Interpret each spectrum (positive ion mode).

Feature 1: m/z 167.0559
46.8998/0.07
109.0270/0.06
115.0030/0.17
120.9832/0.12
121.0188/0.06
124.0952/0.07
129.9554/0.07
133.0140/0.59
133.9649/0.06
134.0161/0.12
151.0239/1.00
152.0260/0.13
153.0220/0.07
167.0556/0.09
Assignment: Tentative composition C5H11O6+. This scan alone may not settle the call. Estimated probability 0.64. Elutes at 224 s.
Peak formulas, by exact mass: 167.0556: C5H11O6+ (precursor); 151.0239: C4H7O6+ (CH4 lost); 115.0030: C4H3O4+ (CH8O2 lost)
Chance of each structure for C5H10O6 [M+H]+: 0.19 Xylonic acid, O=C(O)C(O)C(O)C(O)CO; 0.03 Xylan,Birch, OC1OC(O)C(O)C(O)C1O; 0.78 not listed

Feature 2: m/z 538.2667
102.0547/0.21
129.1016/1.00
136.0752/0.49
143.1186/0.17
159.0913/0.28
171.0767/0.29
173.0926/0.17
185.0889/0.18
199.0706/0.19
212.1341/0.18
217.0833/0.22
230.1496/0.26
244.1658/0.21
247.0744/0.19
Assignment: By mass alone: 143.1186 C7H15N2O+, 102.0547 C4H8NO2+. Elutes at 219 s.

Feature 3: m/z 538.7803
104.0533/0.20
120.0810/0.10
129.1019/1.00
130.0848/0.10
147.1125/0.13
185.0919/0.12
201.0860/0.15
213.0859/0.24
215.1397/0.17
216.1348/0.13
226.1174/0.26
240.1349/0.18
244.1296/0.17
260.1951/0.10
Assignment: No annotation. Elutes at 227 s.

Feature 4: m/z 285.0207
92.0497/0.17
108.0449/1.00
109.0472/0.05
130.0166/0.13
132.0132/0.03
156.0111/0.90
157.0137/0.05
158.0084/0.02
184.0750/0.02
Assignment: [M+H]+ of C10H9ClN4O2S, probably Sulfachloropyridazine, Nc1ccc(S(=O)(=O)Nc2ccc(Cl)nn2)cc1. Estimated probability 0.78. Elutes at 214 s.
Peak formulas, by exact mass: 156.0111: C6H6NO2S+ (C4H4ClN3 lost); 130.0166: C4H5ClN3+ (C6H5NO2S lost); 108.0449: C6H6NO+ (C4H4ClN3OS lost); 92.0497: C6H6N+ (C4H4ClN3O2S lost)
Chance of each structure for C10H9ClN4O2S [M+H]+: 0.78 Sulfachloropyridazine, Nc1ccc(S(=O)(=O)Nc2ccc(Cl)nn2)cc1; 0.04 Sulfaclozine, Nc1ccc(S(=O)(=O)Nc2cncc(Cl)n2)cc1; 0.18 not listed

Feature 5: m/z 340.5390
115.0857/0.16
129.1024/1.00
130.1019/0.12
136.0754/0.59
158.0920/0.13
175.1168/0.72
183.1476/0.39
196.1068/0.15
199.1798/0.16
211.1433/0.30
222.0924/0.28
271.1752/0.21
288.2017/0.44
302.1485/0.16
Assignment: By mass alone: 115.0857 C5H11N2O+. Elutes at 232 s.

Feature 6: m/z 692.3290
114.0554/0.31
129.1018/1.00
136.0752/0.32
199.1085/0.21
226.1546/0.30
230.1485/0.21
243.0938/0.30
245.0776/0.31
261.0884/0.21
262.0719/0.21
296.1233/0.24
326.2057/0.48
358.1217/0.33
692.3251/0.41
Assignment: By mass alone: 114.0554 C5H8NO2+. Elutes at 230 s.

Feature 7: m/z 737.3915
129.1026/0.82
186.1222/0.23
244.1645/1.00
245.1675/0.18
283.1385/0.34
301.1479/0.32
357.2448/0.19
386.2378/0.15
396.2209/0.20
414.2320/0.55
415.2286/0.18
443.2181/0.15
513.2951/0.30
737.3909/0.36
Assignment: Unassigned. Elutes at 209 s.

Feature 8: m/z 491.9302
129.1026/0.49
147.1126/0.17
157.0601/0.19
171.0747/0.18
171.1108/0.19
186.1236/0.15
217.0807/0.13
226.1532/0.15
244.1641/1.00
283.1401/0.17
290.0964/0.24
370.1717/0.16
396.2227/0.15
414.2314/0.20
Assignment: By mass alone: 157.0601 C6H9N2O3+. Elutes at 209 s.

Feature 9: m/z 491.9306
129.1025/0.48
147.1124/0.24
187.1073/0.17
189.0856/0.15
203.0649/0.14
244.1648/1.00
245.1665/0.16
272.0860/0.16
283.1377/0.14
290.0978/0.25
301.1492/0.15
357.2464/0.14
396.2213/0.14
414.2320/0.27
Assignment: No annotation. Elutes at 210 s.

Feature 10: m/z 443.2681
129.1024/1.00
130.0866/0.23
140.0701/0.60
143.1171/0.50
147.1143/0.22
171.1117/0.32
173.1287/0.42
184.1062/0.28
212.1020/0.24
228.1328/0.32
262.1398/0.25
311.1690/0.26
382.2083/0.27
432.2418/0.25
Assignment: By mass alone: 130.0866 C6H12NO2+. Elutes at 222 s.

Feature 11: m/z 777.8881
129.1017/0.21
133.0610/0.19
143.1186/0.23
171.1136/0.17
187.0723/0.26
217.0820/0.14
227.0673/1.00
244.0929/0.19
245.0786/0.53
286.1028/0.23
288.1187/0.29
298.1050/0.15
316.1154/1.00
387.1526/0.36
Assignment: By mass alone: 143.1186 C7H15N2O+. Elutes at 225 s.

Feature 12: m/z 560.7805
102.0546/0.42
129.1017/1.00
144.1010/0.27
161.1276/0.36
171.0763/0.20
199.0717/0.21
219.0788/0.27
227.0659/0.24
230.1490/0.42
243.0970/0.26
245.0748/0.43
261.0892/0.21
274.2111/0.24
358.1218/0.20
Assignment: By mass alone: 102.0546 C4H8NO2+. Elutes at 222 s.

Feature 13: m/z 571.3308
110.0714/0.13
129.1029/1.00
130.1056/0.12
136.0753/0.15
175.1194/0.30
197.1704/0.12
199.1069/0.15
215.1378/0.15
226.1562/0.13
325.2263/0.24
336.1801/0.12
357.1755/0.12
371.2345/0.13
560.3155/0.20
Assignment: Unassigned. Elutes at 223 s.

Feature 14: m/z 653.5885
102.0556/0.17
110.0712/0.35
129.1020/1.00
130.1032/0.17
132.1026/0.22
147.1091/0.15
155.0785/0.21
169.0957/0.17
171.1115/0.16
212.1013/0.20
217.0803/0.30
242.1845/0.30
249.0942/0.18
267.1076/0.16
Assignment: By mass alone: 132.1026 C6H14NO2+, 102.0556 C4H8NO2+. Elutes at 228 s.

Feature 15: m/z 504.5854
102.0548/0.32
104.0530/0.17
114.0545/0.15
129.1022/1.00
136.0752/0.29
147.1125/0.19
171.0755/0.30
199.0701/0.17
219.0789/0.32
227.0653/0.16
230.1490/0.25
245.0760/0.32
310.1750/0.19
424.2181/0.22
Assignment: By mass alone: 171.0755 C7H11N2O3+, 114.0545 C5H8NO2+, 102.0548 C4H8NO2+. Elutes at 214 s.

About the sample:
Organism: Homo sapiens
Instrument: maXis
Preparation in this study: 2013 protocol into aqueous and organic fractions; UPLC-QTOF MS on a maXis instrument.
This injection: material: gastrointestinal mucosal biopsy or stool; method: aqueous extract, maXis
Study: Human dataset
Keywords: Human, Gastrointestinal tract
